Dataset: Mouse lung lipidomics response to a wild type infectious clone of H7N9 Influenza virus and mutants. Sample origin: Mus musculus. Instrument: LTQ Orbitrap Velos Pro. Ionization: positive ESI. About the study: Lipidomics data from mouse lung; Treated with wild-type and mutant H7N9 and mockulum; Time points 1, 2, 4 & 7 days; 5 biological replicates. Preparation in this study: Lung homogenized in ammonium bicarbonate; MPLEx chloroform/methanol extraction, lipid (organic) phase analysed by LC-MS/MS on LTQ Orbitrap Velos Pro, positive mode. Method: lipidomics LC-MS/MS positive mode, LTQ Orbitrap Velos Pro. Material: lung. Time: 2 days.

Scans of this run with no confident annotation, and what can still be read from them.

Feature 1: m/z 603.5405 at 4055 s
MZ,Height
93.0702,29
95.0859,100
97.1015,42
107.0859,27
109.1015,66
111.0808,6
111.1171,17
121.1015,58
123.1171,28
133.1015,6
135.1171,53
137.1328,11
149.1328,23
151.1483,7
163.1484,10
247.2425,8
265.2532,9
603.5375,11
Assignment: Low-mass fragments fit 163.1484 C12H19+, 151.1483 C11H19+, 149.1328 C11H17+, 137.1328 C10H17+, 135.1171 C10H15+, 133.1015 C10H13+, 123.1171 C9H15+, 121.1015 C9H13+, 111.1171 C8H15+, 111.0808 C7H11O+, 109.1015 C8H13+, 107.0859 C8H11+, 97.1015 C7H13+, 95.0859 C7H11+, 93.0702 C7H9+.

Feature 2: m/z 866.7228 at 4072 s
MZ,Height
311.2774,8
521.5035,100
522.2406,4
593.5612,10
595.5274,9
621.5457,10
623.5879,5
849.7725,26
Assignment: Composition C55H96NO6+; not identified further. A better scan would help confirm this.

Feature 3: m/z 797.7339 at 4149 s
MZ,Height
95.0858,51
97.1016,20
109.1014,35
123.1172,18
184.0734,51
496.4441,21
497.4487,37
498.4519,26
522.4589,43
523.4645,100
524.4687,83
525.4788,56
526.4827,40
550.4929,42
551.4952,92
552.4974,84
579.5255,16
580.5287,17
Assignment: Low-mass fragments fit 123.1172 C9H15+, 109.1014 C8H13+, 97.1016 C7H13+, 95.0858 C7H11+.

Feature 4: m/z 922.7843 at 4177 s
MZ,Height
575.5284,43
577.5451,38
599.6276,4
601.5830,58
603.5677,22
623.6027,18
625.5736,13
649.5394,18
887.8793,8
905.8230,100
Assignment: Tentative composition C59H104NO6+. Likely class: Glycerolipids. Estimated probability 0.76.
Annotated peaks: m/z 575.5284 C37H69NO3+• | m/z 601.5830 C40H75NO2+• | m/z 623.6027 C43H77NO+• | m/z 649.5394 C40H73O6+

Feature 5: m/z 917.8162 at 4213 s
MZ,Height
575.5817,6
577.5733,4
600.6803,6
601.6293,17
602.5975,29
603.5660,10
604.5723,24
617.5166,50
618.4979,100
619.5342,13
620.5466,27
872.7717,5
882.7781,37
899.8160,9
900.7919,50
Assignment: Mass differences fit NH3 to 900.7919, H2O + NH3 to 882.7781.

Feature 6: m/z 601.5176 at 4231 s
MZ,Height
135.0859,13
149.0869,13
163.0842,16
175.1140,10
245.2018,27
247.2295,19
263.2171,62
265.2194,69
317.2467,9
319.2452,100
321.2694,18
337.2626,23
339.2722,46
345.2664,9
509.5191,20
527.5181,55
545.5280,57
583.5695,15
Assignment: Tentative composition C39H69O4+. A better scan would help confirm this. Some main peaks are unassigned, so the spectrum may be mixed.

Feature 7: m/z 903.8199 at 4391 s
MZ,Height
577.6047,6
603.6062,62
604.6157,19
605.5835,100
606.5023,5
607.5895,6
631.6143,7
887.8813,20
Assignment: Tentative composition C57H108NO6+. What was isolated is the M+1 isotope of that ion.

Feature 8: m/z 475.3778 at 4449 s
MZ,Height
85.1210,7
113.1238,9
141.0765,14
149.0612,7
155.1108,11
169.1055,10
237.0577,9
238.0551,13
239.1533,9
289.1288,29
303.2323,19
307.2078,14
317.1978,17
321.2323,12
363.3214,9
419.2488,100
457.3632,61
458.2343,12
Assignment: Tentative composition C30H51O4+. Some main peaks are unassigned, so the spectrum may be mixed.

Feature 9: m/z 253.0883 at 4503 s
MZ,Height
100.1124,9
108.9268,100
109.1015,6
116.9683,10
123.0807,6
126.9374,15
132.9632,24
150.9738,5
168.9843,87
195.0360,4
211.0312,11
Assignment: Low-mass fragments fit 123.0807 C8H11O+, 109.1015 C8H13+.

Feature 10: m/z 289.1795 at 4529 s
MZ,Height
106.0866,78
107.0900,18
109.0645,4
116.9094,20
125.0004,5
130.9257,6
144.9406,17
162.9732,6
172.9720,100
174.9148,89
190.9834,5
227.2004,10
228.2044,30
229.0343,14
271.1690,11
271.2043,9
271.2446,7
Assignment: Mass differences fit H2O to 271.1690.

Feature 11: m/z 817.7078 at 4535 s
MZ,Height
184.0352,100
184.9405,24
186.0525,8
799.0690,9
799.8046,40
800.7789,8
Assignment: Tentative composition C47H96N2O6P+. What was isolated is the M+2 isotope of that ion.

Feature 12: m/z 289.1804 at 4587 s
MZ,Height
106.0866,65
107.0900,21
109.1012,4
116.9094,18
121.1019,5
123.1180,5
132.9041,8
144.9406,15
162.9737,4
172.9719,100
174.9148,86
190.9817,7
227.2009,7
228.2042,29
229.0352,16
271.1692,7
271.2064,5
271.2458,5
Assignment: Low-mass fragments fit 121.1019 C9H13+.

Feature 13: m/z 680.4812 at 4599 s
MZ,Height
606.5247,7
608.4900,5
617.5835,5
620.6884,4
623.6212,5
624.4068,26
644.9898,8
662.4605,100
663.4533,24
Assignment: Tentative composition C42H67NO4P+. This ion alone may not settle the call.

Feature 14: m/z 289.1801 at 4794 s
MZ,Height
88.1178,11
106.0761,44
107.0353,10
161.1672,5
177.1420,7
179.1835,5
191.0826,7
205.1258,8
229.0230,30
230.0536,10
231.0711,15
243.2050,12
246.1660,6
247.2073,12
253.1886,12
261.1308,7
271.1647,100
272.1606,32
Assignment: Tentative composition C18H25O3+. Some main peaks are unassigned, so the spectrum may be mixed.

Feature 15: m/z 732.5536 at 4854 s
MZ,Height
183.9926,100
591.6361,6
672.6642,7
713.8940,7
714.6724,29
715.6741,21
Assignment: Tentative composition C40H79NO8P+. Likely class: Glycerophospholipids. Estimated probability 0.76.
Annotated peaks: m/z 183.9926 C7H5O4P+•

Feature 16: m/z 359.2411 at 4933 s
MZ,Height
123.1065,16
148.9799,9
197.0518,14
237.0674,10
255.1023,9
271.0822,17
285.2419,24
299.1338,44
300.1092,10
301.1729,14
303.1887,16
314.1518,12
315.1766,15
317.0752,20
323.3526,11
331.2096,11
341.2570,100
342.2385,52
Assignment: Mass differences fit C2H4 to 331.2096, C2H2O3 to 285.2419.

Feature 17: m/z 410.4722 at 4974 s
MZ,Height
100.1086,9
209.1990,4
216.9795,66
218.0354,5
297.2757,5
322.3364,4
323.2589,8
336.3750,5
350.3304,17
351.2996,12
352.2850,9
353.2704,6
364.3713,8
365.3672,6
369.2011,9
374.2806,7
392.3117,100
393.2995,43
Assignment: Tentative composition C28H60N+. Some main peaks are unassigned, so the spectrum may be mixed.

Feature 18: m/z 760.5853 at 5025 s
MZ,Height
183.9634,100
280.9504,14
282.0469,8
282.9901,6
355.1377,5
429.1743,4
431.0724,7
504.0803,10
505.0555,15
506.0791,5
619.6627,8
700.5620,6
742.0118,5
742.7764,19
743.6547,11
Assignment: Composition C42H83NO8P+; not identified further.

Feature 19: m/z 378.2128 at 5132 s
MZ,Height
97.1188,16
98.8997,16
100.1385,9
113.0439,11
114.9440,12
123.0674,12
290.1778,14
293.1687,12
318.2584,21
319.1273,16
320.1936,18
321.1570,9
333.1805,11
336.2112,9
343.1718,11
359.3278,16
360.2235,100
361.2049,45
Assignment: No annotation.

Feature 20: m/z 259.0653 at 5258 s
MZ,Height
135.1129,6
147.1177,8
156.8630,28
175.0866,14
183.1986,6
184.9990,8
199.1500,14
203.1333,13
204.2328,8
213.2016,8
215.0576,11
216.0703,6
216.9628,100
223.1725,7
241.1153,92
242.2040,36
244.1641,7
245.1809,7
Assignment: Unassigned.

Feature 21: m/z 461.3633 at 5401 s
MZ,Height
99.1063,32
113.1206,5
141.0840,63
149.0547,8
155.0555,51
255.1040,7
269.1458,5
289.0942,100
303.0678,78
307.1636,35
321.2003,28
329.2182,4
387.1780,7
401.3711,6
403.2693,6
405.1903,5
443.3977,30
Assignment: Tentative composition C29H49O4+. A better scan would help confirm this. Some main peaks are unassigned, so the spectrum may be mixed.
